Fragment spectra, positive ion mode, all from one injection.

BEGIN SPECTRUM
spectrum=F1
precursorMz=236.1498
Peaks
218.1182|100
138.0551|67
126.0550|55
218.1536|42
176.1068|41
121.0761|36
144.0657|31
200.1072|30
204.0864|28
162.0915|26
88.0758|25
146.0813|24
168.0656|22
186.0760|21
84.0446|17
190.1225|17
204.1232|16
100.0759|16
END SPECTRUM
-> Precursor loses CH4O to 204.1232. Small ions: 146.0813 C6H12NO3+, 121.0761 C7H9N2+, 100.0759 C5H10NO+, 88.0758 C4H10NO+. Eluted at 0.7 min.

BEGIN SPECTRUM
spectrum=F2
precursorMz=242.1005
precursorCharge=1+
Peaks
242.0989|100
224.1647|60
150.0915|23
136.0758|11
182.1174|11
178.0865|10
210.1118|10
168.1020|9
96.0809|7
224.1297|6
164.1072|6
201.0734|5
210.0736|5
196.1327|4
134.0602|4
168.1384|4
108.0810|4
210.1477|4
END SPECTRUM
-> Small ions: 168.1020 C9H14NO2+, 164.1072 C10H14NO+, 150.0915 C9H12NO+, 136.0758 C8H10NO+, 108.0810 C7H10N+, 96.0809 C6H10N+. Often a marker: 136.0758 (tyrosine immonium); isomers are possible. Eluted at 0.7 min.

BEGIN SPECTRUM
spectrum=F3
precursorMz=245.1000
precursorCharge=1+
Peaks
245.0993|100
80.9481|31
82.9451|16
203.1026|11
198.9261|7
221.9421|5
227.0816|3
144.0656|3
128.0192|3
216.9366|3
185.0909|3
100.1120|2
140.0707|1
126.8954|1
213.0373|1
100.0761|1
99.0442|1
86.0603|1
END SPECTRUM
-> No annotation. Eluted at 0.7 min.

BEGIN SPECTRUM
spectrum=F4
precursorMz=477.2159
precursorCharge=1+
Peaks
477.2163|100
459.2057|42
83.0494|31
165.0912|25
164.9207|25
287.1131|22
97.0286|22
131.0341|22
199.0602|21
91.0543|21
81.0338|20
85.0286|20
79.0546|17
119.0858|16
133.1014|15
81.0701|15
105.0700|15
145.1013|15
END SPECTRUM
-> Candidate ion formulas, none certain: C22H39O7P2+ (94% of fragment height); C22H37O9S+ (94% of fragment height). Precursor loses H2O to 459.2057. Small ions: 165.0912 C10H13O2+, 145.1013 C11H13+, 133.1014 C10H13+, 131.0341 C5H7O4+, 119.0858 C9H11+, 105.0700 C8H9+, 97.0286 C5H5O2+, 91.0543 C7H7+, 85.0286 C4H5O2+, 83.0494 C5H7O+, 81.0701 C6H9+, 81.0338 C5H5O+, 79.0546 C6H7+. Often a marker: 91.0543 (benzyl or tropylium); isomers are possible. Eluted at 0.8 min.

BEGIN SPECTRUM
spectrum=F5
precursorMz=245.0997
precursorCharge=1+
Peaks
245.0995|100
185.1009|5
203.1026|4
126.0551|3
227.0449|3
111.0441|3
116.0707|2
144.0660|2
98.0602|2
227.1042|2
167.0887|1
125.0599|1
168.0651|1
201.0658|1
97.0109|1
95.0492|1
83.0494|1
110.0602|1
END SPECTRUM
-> Small ions: 126.0551 C6H8NO2+, 116.0707 C5H10NO2+, 110.0602 C6H8NO+, 98.0602 C5H8NO+, 95.0492 C6H7O+, 83.0494 C5H7O+. Eluted at 0.9 min.

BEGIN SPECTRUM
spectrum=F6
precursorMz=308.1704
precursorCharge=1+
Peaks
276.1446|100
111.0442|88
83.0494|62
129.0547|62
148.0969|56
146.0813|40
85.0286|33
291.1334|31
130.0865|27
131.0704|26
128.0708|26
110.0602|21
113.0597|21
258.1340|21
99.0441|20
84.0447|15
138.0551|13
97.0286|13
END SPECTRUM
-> Tentative composition C13H26NO7+. The call may need more than this one scan. Eluted at 1.1 min.
Peak formulas, by exact mass: m/z 276.1446 C12H22NO6+ loss of CH4O | m/z 258.1340 C12H20NO5+ loss of CH6O2 | m/z 131.0704 C6H11O3+ | m/z 129.0547 C6H9O3+ | m/z 113.0597 C6H9O2+ | m/z 111.0442 C6H7O2+ | m/z 99.0441 C5H7O2+ | m/z 97.0286 C5H5O2+ | m/z 85.0286 C4H5O2+ | m/z 83.0494 C5H7O+

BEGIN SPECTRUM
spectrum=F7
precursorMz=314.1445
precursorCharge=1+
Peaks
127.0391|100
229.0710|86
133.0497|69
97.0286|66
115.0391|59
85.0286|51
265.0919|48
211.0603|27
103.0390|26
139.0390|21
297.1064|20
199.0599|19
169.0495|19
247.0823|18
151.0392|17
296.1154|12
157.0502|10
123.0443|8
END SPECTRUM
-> [M+NH4]+ of C11H20O9; a weak lead is COC(=O)C1(OC)CC(O)C(O)C(C(O)C(O)CO)O1 or something close to it. Class: Organooxygen compounds. Eluted at 1.1 min.
Peak formulas, by exact mass: m/z 265.0919 C10H17O8+ loss of CH7NO | m/z 247.0823 C10H15O7+ loss of CH9NO2 | m/z 229.0710 C10H13O6+ loss of CH11NO3 | m/z 211.0603 C10H11O5+ | m/z 199.0599 C9H11O5+ | m/z 169.0495 C8H9O4+ | m/z 157.0502 C7H9O4+ | m/z 151.0392 C8H7O3+ | m/z 139.0390 C7H7O3+ | m/z 133.0497 C5H9O4+ | m/z 127.0391 C6H7O3+ | m/z 123.0443 C7H7O2+ | m/z 115.0391 C5H7O3+ | m/z 103.0390 C4H7O3+ | m/z 97.0286 C5H5O2+ | m/z 85.0286 C4H5O2+
Structure candidates for C11H20O9 [M+NH4]+, most likely first: COC(=O)C1(OC)CC(O)C(O)C(C(O)C(O)CO)O1 (20%) | none of these (80%)

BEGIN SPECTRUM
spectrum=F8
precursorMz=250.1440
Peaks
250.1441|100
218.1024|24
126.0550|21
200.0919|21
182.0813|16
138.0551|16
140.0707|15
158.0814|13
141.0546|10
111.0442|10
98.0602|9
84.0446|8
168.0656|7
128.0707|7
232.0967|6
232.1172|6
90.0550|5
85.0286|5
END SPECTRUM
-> Ion formula C14H20NO3+; adduct and structure open. Eluted at 1.1 min.
Peak formulas, by exact mass: m/z 250.1441 precursor | m/z 182.0813 C9H12NO3+ loss of C5H8 | m/z 168.0656 C8H10NO3+ loss of C6H10 | m/z 158.0814 C7H12NO3+ loss of C7H8 | m/z 141.0546 C7H9O3+ | m/z 140.0707 C7H10NO2+ | m/z 138.0551 C7H8NO2+ | m/z 128.0707 C6H10NO2+ | m/z 126.0550 C6H8NO2+ | m/z 111.0442 C6H7O2+ | m/z 98.0602 C5H8NO+ | m/z 90.0550 C3H8NO2+ | m/z 85.0286 C4H5O2+ | m/z 84.0446 C4H6NO+

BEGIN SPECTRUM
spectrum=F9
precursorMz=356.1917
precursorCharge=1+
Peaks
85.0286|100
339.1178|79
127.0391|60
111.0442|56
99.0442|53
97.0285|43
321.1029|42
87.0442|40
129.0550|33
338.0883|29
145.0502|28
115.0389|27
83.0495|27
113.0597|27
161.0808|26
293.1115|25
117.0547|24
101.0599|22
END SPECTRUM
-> C14H30NO9+; most likely C14H26O9 as [M+NH4]+. No structure assigned. Eluted at 1.2 min.
Peak formulas, by exact mass: m/z 161.0808 C7H13O4+ | m/z 145.0502 C6H9O4+ | m/z 129.0550 C6H9O3+ | m/z 127.0391 C6H7O3+ | m/z 117.0547 C5H9O3+ | m/z 115.0389 C5H7O3+ | m/z 113.0597 C6H9O2+ | m/z 111.0442 C6H7O2+ | m/z 101.0599 C5H9O2+ | m/z 99.0442 C5H7O2+ | m/z 97.0285 C5H5O2+ | m/z 87.0442 C4H7O2+ | m/z 85.0286 C4H5O2+ | m/z 83.0495 C5H7O+

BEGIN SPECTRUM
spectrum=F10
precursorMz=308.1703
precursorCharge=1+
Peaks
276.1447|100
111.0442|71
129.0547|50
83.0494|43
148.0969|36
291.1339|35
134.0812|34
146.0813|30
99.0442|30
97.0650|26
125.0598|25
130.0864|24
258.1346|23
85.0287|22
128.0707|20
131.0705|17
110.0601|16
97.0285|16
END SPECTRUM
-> Candidate ion formulas, none certain: C13H26NO7+ (95% of fragment height). Under C13H26NO7+: fragment formulas: 276.1447 C12H22NO6+, 258.1346 C12H20NO5+, 131.0705 C6H11O3+, 129.0547 C6H9O3+, 125.0598 C7H9O2+, 111.0442 C6H7O2+, 99.0442 C5H7O2+, 97.0650 C6H9O+, 97.0285 C5H5O2+, 85.0287 C4H5O2+, 83.0494 C5H7O+. Precursor loses CH4O to 276.1447. Eluted at 1.3 min.

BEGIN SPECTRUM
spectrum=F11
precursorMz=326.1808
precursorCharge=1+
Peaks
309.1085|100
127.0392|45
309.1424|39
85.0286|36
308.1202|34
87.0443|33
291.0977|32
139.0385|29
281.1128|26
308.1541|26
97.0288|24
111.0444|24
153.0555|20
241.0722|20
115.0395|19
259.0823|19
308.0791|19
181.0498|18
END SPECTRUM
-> Small ions: 115.0395 C5H7O3+, 111.0444 C6H7O2+, 97.0288 C5H5O2+, 87.0443 C4H7O2+, 85.0286 C4H5O2+. Eluted at 1.3 min.

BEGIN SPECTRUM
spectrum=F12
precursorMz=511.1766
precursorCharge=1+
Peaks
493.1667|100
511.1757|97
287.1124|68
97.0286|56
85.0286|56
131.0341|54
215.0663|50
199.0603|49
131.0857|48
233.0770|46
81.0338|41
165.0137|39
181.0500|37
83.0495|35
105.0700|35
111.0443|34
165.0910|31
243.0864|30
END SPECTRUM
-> Precursor loses H2O to 493.1667. Small ions: 131.0857 C10H11+, 131.0341 C5H7O4+, 111.0443 C6H7O2+, 105.0700 C8H9+, 97.0286 C5H5O2+, 85.0286 C4H5O2+, 83.0495 C5H7O+, 81.0338 C5H5O+. Eluted at 1.4 min.

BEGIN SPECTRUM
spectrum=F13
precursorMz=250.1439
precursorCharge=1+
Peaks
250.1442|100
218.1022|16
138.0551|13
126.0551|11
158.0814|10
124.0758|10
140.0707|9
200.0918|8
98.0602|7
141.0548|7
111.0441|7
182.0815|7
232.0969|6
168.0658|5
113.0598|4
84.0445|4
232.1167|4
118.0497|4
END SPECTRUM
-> Ion formula C14H20NO3+; adduct and structure open. Eluted at 1.4 min.
Peak formulas, by exact mass: m/z 250.1442 precursor | m/z 182.0815 C9H12NO3+ loss of C5H8 | m/z 168.0658 C8H10NO3+ loss of C6H10 | m/z 158.0814 C7H12NO3+ loss of C7H8 | m/z 141.0548 C7H9O3+ | m/z 140.0707 C7H10NO2+ | m/z 138.0551 C7H8NO2+ | m/z 126.0551 C6H8NO2+ | m/z 124.0758 C7H10NO+ | m/z 118.0497 C4H8NO3+ | m/z 113.0598 C6H9O2+ | m/z 111.0441 C6H7O2+ | m/z 98.0602 C5H8NO+ | m/z 84.0445 C4H6NO+

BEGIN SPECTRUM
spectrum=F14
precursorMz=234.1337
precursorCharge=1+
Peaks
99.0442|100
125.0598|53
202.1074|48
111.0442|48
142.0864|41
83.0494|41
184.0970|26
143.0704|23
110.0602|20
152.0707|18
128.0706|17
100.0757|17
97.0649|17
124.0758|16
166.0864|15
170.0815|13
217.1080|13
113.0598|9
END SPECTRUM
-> [M+H]+ of C10H19NO5; a weak lead is N-(4-hydroxy-2,5-dimethoxy-6-methyloxan-3-yl)acetamide, COC1OC(C)C(OC)C(O)C1NC(C)=O or something close to it. Eluted at 1.4 min.
Peak formulas, by exact mass: m/z 217.1080 C10H17O5+ loss of NH3 | m/z 202.1074 C9H16NO4+ loss of CH4O | m/z 184.0970 C9H14NO3+ loss of CH6O2 | m/z 170.0815 C8H12NO3+ loss of C2H8O2 | m/z 166.0864 C9H12NO2+ loss of CH8O3 | m/z 152.0707 C8H10NO2+ loss of C2H10O3 | m/z 143.0704 C7H11O3+ loss of C3H9NO2 | m/z 142.0864 C7H12NO2+ loss of C3H8O3 | m/z 128.0706 C6H10NO2+ | m/z 125.0598 C7H9O2+ | m/z 124.0758 C7H10NO+ | m/z 113.0598 C6H9O2+ | m/z 111.0442 C6H7O2+ | m/z 110.0602 C6H8NO+ | m/z 100.0757 C5H10NO+ | m/z 99.0442 C5H7O2+ | m/z 97.0649 C6H9O+ | m/z 83.0494 C5H7O+

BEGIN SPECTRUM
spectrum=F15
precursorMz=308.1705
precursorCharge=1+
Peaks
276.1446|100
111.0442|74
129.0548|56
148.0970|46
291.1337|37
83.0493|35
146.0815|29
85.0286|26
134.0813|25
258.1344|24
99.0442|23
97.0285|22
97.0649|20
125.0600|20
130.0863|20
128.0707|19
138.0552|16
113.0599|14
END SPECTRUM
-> Tentative composition C13H26NO7+. The call may need more than this one scan. Eluted at 1.4 min.
Peak formulas, by exact mass: m/z 276.1446 C12H22NO6+ loss of CH4O | m/z 258.1344 C12H20NO5+ loss of CH6O2 | m/z 129.0548 C6H9O3+ | m/z 125.0600 C7H9O2+ | m/z 113.0599 C6H9O2+ | m/z 111.0442 C6H7O2+ | m/z 99.0442 C5H7O2+ | m/z 97.0649 C6H9O+ | m/z 97.0285 C5H5O2+ | m/z 85.0286 C4H5O2+ | m/z 83.0493 C5H7O+

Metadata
Source given for the study: Ocean Environmental Samples
Instrument: Q Exactive
This injection: method: Q Exactive
Title: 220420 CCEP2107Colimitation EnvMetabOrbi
